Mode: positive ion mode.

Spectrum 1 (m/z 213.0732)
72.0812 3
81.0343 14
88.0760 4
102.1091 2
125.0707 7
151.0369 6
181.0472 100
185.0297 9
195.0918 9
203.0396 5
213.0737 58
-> Likely formula C8H14O5 ([M+Na]+, ion C8H14NaO5+). RT = 0.4 min.
Assigned peaks: 81.0343 C5H5O+; 151.0369 C6H8NaO3+; 181.0472 C7H10NaO4+; 213.0737 C8H14NaO5+ (precursor)

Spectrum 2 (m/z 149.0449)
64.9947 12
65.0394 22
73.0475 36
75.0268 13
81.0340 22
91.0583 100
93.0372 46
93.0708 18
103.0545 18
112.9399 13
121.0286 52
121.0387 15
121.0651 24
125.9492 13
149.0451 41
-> Fragments with one fitting formula: 81.0340 C5H5O+. RT = 0.4 min

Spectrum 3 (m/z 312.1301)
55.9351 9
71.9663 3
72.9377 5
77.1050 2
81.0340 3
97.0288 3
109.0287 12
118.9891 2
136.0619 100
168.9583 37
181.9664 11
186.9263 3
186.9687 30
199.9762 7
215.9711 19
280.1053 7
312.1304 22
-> Likely formula C12H17N5O5 ([M+H]+, ion C12H18N5O5+). RT = 0.5 min.
Assigned peaks: 109.0287 C6H5O2+; 136.0619 C5H6N5+; 280.1053 C11H14N5O4+; 312.1304 C12H18N5O5+ (precursor)

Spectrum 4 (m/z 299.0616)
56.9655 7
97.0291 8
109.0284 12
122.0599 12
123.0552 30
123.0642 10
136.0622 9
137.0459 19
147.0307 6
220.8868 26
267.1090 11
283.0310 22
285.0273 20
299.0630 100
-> Fragments with one fitting formula: 137.0459 C5H5N4O+, 136.0622 C5H6N5+. RT = 0.3 min

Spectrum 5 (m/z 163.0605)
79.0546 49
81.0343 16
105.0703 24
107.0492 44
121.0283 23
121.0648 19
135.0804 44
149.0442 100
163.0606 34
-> Reads as siloxane background ion. RT = 0.5 min

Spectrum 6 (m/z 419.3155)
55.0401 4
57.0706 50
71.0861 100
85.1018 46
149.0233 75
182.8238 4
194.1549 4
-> Likely formula C26H42O4 ([M+H]+, ion C26H43O4+). Class: Benzene and substituted derivatives. RT = 0.4 min.
Possible structures for C26H42O4 [M+H]+ (probability): Diisononyl phthalate, CC(C)CCCCCCOC(=O)c1ccccc1C(=O)OCCCCCCC(C)C 30%; Bis(3,5,5-trimethylhexyl) phthalate, CC(CCOC(=O)c1ccccc1C(=O)OCCC(C)CC(C)(C)C)CC(C)(C)C 5%; bis(2,4-dimethylheptyl) benzene-1,2-dicarboxylate, CCCC(C)CC(C)COC(=O)c1ccccc1C(=O)OCC(C)CC(C)CCC 3%; other 62%
Assigned peaks: 57.0706 C4H9+; 71.0861 C5H11+; 85.1018 C6H13+; 149.0233 C8H5O3+

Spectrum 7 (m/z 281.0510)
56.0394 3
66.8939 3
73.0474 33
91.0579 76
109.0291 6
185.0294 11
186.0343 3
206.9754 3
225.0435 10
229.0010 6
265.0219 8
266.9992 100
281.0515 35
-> Reads as siloxane background ion. RT = 0.4 min

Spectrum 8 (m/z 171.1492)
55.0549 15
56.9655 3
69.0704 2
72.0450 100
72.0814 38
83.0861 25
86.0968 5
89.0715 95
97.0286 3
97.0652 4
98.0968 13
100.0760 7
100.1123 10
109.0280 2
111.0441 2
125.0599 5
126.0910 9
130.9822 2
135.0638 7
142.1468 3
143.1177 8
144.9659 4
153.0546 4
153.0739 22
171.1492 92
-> Likely formula C9H18N2O ([M+H]+, ion C9H19N2O+). RT = 0.4 min.
Possible structures for C9H18N2O [M+H]+ (probability): 3-Cyclohexyl-1,1-dimethylurea, CN(C)C(=O)NC1CCCCC1 26%; other 74%
Assigned peaks: 55.0549 C4H7+; 72.0450 C3H6NO+; 72.0814 C4H10N+; 83.0861 C6H11+; 86.0968 C5H12N+; 89.0715 C3H9N2O+; 97.0652 C6H9O+; 98.0968 C6H12N+; 100.0760 C5H10NO+; 100.1123 C6H14N+; 126.0910 C7H12NO+; 143.1177 C7H15N2O+; 171.1492 C9H19N2O+ (precursor)

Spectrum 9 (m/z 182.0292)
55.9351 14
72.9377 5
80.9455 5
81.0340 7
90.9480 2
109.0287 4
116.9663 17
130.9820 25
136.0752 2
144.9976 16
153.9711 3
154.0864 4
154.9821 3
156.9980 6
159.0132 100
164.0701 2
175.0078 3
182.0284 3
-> Reads as inorganic or metal-containing ion. A better scan would help confirm this. RT = 0.5 min

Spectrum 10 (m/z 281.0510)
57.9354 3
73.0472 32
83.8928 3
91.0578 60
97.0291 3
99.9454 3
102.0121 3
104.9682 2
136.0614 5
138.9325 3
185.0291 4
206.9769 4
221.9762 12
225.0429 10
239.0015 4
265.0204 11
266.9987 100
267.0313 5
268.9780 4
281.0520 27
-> Reads as siloxane background ion. RT = 0.3 min

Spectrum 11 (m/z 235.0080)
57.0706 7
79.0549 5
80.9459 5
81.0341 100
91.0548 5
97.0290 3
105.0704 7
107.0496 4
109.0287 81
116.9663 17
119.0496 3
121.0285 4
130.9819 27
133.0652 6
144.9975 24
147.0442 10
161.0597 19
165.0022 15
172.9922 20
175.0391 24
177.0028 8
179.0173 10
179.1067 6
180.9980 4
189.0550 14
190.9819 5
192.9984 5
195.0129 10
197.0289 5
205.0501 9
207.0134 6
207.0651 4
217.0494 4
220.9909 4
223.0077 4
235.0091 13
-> Fragments with one fitting formula: 109.0287 C6H5O2+, 81.0341 C5H5O+. RT = 0.4 min

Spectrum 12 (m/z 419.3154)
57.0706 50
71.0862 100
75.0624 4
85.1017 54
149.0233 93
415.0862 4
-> Likely formula C26H42O4 ([M+H]+, ion C26H43O4+). RT = 0.3 min.
Possible structures for C26H42O4 [M+H]+ (probability): Diisononyl phthalate, CC(C)CCCCCCOC(=O)c1ccccc1C(=O)OCCCCCCC(C)C 30%; Bis(3,5,5-trimethylhexyl) phthalate, CC(CCOC(=O)c1ccccc1C(=O)OCCC(C)CC(C)(C)C)CC(C)(C)C 5%; bis(2,4-dimethylheptyl) benzene-1,2-dicarboxylate, CCCC(C)CC(C)COC(=O)c1ccccc1C(=O)OCC(C)CC(C)CCC 3%; other 62%
Assigned peaks: 57.0706 C4H9+; 71.0862 C5H11+; 85.1017 C6H13+; 149.0233 C8H5O3+

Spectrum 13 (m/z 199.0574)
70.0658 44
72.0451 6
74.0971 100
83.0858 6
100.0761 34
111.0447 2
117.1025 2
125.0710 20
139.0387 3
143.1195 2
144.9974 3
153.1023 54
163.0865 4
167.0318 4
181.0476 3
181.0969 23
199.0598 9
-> Fragments with one fitting formula: 125.0710 C6H9N2O+. RT = 0.4 min

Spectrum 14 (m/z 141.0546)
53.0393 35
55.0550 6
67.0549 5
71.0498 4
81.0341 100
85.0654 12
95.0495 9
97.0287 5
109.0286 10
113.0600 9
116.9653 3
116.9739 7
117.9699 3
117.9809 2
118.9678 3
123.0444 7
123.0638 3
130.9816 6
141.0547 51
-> Likely formula C7H8O3 ([M+H]+, ion C7H9O3+). RT = 0.3 min.
Possible structures for C7H8O3 [M+H]+ (probability): COCc1ccc(C=O)o1 10%; 4-methoxycyclohex-4-ene-1,2-dione, COC1=CCC(=O)C(=O)C1 4%; 4-methoxycyclohex-4-ene-1,3-dione, COC1=CCC(=O)CC1=O 3%; other 83%
Assigned peaks: 53.0393 C4H5+; 55.0550 C4H7+; 67.0549 C5H7+; 81.0341 C5H5O+; 85.0654 C5H9O+; 95.0495 C6H7O+; 97.0287 C5H5O2+; 109.0286 C6H5O2+; 113.0600 C6H9O2+; 123.0444 C7H7O2+; 141.0547 C7H9O3+ (precursor)

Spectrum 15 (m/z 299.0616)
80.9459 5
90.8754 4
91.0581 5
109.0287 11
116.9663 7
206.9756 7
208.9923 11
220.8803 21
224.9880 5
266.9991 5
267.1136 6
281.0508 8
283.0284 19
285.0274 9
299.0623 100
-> Precursor loses H2O to 281.0508. RT = 0.4 min

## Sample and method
The study covers: Botrytis cinerea, Bacillus subtilis
MS platform: Q Exactive HF
Preparation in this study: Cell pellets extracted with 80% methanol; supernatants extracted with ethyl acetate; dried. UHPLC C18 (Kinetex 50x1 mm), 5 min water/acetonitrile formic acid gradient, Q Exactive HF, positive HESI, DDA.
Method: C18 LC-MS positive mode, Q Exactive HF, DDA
Title: Botrytis-Bacillus - Interaction
